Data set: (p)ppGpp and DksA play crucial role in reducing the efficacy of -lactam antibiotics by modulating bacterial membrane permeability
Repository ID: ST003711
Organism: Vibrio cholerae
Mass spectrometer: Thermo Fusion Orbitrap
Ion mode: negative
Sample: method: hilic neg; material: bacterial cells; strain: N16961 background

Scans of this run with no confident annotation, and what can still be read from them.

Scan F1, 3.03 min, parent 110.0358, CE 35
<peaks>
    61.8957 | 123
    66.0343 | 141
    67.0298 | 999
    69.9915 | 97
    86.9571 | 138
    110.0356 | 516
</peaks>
Ion C4H4N3O-, likely [M-H]- of C4H5N3O; structure open.
Fragment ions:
67.0298 C3H3N2- (HNCO lost)
110.0356 precursor

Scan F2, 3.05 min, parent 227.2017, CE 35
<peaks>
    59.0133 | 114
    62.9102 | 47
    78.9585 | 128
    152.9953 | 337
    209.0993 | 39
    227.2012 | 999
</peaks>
Best ion formula, uncertain: C14H27O2-.

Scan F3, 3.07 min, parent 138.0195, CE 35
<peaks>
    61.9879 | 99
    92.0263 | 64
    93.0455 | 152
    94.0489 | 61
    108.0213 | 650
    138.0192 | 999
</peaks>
Ion formula C6H4NO3-; adduct and structure open.

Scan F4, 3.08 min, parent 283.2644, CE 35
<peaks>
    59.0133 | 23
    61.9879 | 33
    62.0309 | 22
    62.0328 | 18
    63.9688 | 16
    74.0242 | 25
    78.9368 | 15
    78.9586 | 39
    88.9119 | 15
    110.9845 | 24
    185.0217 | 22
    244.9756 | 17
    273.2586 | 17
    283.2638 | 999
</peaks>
Best ion formula, uncertain: C18H35O2-.

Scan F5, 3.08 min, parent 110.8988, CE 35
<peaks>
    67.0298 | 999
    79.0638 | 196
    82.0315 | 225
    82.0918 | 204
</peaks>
Likely inorganic or metal-containing ion. A better scan would help confirm this.

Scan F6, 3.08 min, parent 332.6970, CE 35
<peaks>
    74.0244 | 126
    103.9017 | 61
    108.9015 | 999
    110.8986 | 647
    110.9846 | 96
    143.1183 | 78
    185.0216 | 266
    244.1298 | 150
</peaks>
Likely inorganic or metal-containing ion.

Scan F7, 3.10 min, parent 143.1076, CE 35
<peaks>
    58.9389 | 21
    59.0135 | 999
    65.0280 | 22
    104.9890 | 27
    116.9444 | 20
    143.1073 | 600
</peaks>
Ion C8H15O2-, likely [M-H]- of C8H16O2; structure open.
Chance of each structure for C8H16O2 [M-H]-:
Hexyl acetate, CCCCCCOC(C)=O, p=0.25
none of these, p=0.75
Fragment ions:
59.0135 C2H3O2- (C6H12 lost)
143.1073 precursor

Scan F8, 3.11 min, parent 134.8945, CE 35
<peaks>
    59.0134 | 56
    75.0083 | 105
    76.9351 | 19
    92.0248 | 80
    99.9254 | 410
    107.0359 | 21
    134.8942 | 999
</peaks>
No annotation.
